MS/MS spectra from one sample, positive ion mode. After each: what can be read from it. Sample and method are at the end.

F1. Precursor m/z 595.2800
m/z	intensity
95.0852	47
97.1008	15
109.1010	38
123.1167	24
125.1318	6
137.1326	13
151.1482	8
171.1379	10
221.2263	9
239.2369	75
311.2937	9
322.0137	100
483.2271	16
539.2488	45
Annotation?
Fragments with one fitting formula: 171.1379 C10H19O2+, 151.1482 C11H19+, 137.1326 C10H17+, 125.1318 C9H17+, 123.1167 C9H15+, 109.1010 C8H13+, 97.1008 C7H13+, 95.0852 C7H11+. Retention 38.1 min.

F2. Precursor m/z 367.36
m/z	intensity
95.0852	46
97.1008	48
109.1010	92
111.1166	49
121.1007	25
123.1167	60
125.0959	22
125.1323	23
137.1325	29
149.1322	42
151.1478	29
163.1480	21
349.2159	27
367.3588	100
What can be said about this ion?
Fragments with one fitting formula: 163.1480 C12H19+, 151.1478 C11H19+, 149.1322 C11H17+, 137.1325 C10H17+, 125.1323 C9H17+, 125.0959 C8H13O+, 123.1167 C9H15+, 121.1007 C9H13+, 111.1166 C8H15+, 109.1010 C8H13+, 97.1008 C7H13+, 95.0852 C7H11+. Retention 37.6 min.

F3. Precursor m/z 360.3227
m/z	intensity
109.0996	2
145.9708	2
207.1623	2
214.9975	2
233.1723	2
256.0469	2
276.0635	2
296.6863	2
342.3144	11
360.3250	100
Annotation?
No annotation. Retention 38.3 min.

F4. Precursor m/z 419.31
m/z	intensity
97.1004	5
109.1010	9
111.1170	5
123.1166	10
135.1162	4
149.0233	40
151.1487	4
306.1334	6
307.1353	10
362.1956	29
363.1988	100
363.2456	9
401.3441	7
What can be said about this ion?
Fragments with one fitting formula: 123.1166 C9H15+, 111.1170 C8H15+, 109.1010 C8H13+. Retention 35.1 min.

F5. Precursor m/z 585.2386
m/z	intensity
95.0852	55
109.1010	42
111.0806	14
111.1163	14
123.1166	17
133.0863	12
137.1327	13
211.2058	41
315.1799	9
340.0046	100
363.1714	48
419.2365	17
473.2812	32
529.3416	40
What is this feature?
Fragments with one fitting formula: 137.1327 C10H17+, 133.0863 C6H13O3+, 123.1166 C9H15+, 111.1163 C8H15+, 111.0806 C7H11O+, 109.1010 C8H13+, 95.0852 C7H11+. Retention 36.2 min.

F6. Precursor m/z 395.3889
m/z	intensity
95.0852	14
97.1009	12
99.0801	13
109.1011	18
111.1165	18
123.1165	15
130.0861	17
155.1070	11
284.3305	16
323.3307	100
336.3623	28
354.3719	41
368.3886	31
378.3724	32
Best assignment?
Fragments with one fitting formula: 155.1070 C9H15O2+, 123.1165 C9H15+, 111.1165 C8H15+, 109.1011 C8H13+, 97.1009 C7H13+, 95.0852 C7H11+. Retention 37.4 min.

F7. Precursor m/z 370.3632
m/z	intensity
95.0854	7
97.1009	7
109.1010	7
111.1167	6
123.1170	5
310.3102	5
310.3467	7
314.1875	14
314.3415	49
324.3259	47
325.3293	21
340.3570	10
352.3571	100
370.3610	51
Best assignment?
Fragments with one fitting formula: 123.1170 C9H15+, 111.1167 C8H15+, 109.1010 C8H13+, 97.1009 C7H13+, 95.0854 C7H11+. Retention 36.1 min.

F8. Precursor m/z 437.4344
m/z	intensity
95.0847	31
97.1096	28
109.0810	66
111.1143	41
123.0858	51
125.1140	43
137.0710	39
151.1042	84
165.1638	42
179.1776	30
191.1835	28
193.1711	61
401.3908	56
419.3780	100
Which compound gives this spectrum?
Fragments with one fitting formula: 165.1638 C12H21+, 137.0710 C7H9N2O+, 95.0847 C7H11+. Retention 37.2 min.

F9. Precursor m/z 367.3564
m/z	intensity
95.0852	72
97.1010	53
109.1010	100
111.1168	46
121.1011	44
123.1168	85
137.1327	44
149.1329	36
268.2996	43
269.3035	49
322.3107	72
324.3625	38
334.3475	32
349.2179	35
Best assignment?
Fragments with one fitting formula: 149.1329 C11H17+, 137.1327 C10H17+, 123.1168 C9H15+, 121.1011 C9H13+, 111.1168 C8H15+, 109.1010 C8H13+, 97.1010 C7H13+, 95.0852 C7H11+. Retention 38.6 min.

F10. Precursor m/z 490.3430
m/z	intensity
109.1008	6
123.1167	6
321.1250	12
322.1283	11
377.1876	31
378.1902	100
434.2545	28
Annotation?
Fragments with one fitting formula: 123.1167 C9H15+, 109.1008 C8H13+. Retention 36.1 min.

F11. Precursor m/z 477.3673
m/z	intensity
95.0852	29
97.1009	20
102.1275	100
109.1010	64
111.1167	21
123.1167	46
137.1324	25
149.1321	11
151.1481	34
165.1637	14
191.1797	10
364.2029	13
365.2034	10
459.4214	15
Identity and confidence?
Fragments with one fitting formula: 165.1637 C12H21+, 151.1481 C11H19+, 149.1321 C11H17+, 137.1324 C10H17+, 123.1167 C9H15+, 111.1167 C8H15+, 109.1010 C8H13+, 102.1275 C6H16N+, 97.1009 C7H13+, 95.0852 C7H11+. Retention 36.3 min.

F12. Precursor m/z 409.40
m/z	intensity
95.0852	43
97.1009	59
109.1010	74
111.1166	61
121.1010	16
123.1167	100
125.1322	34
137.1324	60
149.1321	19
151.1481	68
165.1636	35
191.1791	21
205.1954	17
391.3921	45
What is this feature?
Fragments with one fitting formula: 165.1636 C12H21+, 151.1481 C11H19+, 149.1321 C11H17+, 137.1324 C10H17+, 125.1322 C9H17+, 123.1167 C9H15+, 121.1010 C9H13+, 111.1166 C8H15+, 109.1010 C8H13+, 97.1009 C7H13+, 95.0852 C7H11+. Retention 38.2 min.

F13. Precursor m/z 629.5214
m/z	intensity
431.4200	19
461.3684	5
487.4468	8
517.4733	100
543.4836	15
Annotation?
No annotation. Retention 35.5 min.

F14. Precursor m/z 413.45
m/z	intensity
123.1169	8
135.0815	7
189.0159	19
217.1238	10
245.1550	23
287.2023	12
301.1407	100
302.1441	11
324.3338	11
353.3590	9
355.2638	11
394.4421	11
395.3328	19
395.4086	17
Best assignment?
Fragments with one fitting formula: 123.1169 C9H15+. Retention 38.9 min.

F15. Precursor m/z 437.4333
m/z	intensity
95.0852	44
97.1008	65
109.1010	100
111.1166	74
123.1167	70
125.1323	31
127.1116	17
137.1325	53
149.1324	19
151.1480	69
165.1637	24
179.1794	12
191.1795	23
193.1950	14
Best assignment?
Fragments with one fitting formula: 165.1637 C12H21+, 151.1480 C11H19+, 149.1324 C11H17+, 137.1325 C10H17+, 127.1116 C8H15O+, 125.1323 C9H17+, 123.1167 C9H15+, 111.1166 C8H15+, 109.1010 C8H13+, 97.1008 C7H13+, 95.0852 C7H11+. Retention 36.2 min.

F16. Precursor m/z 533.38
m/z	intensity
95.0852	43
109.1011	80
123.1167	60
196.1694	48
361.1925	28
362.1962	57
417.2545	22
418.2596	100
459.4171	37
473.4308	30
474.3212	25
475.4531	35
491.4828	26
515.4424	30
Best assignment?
Fragments with one fitting formula: 123.1167 C9H15+, 109.1011 C8H13+, 95.0852 C7H11+. Retention 37.7 min.

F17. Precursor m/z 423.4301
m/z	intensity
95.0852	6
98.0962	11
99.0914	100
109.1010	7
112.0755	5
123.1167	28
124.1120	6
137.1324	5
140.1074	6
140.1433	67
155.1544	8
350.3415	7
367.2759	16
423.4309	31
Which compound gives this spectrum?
Fragments with one fitting formula: 155.1544 C9H19N2+, 140.1433 C9H18N+, 140.1074 C8H14NO+, 137.1324 C10H17+, 124.1120 C8H14N+, 123.1167 C9H15+, 109.1010 C8H13+, 99.0914 C5H11N2+, 98.0962 C6H12N+, 95.0852 C7H11+. Retention 35.9 min.

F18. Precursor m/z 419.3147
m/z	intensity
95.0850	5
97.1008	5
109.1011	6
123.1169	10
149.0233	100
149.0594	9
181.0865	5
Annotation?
Fragments with one fitting formula: 123.1169 C9H15+, 109.1011 C8H13+. Retention 38.4 min.

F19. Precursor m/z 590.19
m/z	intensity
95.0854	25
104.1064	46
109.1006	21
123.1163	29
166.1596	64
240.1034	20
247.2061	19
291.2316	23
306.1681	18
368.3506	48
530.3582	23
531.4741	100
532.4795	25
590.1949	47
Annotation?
Fragments with one fitting formula: 166.1596 C11H20N+, 123.1163 C9H15+, 109.1006 C8H13+, 104.1064 C5H14NO+, 95.0854 C7H11+. Possible markers: 104.1064 (choline). Retention 39.2 min.

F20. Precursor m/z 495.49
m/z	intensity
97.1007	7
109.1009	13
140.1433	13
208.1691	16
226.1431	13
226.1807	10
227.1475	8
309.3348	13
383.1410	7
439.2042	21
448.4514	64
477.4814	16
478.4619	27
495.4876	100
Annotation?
Fragments with one fitting formula: 140.1433 C9H18N+, 109.1009 C8H13+, 97.1007 C7H13+. Retention 38.7 min.

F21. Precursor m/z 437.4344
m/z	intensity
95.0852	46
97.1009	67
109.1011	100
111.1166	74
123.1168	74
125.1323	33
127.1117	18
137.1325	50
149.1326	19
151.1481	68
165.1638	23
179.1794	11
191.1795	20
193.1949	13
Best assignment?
Fragments with one fitting formula: 165.1638 C12H21+, 151.1481 C11H19+, 149.1326 C11H17+, 137.1325 C10H17+, 127.1117 C8H15O+, 125.1323 C9H17+, 123.1168 C9H15+, 111.1166 C8H15+, 109.1011 C8H13+, 97.1009 C7H13+, 95.0852 C7H11+. Retention 38.3 min.

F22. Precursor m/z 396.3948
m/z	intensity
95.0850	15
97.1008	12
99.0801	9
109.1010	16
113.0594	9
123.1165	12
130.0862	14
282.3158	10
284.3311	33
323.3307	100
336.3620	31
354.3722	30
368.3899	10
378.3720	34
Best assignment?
Fragments with one fitting formula: 130.0862 C6H12NO2+, 123.1165 C9H15+, 109.1010 C8H13+, 97.1008 C7H13+, 95.0850 C7H11+. Retention 38.4 min.

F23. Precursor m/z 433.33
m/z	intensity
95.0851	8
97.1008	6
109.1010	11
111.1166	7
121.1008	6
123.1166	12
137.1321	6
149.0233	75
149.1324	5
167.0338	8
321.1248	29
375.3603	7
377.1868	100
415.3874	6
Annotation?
Fragments with one fitting formula: 149.1324 C11H17+, 137.1321 C10H17+, 123.1166 C9H15+, 121.1008 C9H13+, 111.1166 C8H15+, 109.1010 C8H13+, 97.1008 C7H13+, 95.0851 C7H11+. Retention 38.6 min.

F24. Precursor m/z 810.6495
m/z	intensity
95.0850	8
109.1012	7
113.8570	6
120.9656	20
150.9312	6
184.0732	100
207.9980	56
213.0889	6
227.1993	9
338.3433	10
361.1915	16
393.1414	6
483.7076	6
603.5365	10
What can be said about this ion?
Fragments with one fitting formula: 109.1012 C8H13+, 95.0850 C7H11+. Retention 36.7 min.

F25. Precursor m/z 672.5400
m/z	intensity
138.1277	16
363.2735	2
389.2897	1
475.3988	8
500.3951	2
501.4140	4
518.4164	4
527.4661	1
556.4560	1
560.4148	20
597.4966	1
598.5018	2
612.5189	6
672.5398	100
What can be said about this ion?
Fragments with one fitting formula: 138.1277 C9H16N+. Retention 38.2 min.

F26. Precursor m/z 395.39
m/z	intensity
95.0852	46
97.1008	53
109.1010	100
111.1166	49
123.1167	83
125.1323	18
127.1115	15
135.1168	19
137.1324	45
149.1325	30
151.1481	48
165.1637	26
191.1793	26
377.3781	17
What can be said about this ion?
Fragments with one fitting formula: 165.1637 C12H21+, 151.1481 C11H19+, 149.1325 C11H17+, 137.1324 C10H17+, 135.1168 C10H15+, 125.1323 C9H17+, 123.1167 C9H15+, 111.1166 C8H15+, 109.1010 C8H13+, 97.1008 C7H13+, 95.0852 C7H11+. Retention 35.2 min.

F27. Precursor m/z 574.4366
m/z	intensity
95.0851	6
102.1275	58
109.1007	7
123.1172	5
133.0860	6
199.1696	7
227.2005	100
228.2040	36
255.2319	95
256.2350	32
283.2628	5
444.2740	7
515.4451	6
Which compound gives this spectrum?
Fragments with one fitting formula: 133.0860 C6H13O3+, 109.1007 C8H13+, 102.1275 C6H16N+, 95.0851 C7H11+. Retention 36.2 min.

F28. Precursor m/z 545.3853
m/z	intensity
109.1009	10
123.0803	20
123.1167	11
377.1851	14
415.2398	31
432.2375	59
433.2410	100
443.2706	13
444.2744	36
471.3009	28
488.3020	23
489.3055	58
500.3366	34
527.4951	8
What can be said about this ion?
Fragments with one fitting formula: 123.1167 C9H15+, 123.0803 C8H11O+, 109.1009 C8H13+. Retention 38.4 min.

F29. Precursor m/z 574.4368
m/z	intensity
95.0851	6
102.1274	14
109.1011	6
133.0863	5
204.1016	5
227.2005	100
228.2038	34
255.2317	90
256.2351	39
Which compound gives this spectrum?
Fragments with one fitting formula: 133.0863 C6H13O3+, 109.1011 C8H13+, 102.1274 C6H16N+, 95.0851 C7H11+. Retention 37.3 min.

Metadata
Sample origin: Homo sapiens
Mass spectrometer: LTQ Orbitrap Velos
Time: 48 h
Method: lipidomics, positive mode, HSS T3 column, LTQ Orbitrap Velos
Extract: MPLEx chloroform phase (lipids)
Treatment: icMERS-CoV infection
Material: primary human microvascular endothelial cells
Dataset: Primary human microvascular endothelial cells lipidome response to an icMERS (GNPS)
Keywords: omics, lipidomics, MERS-CoV
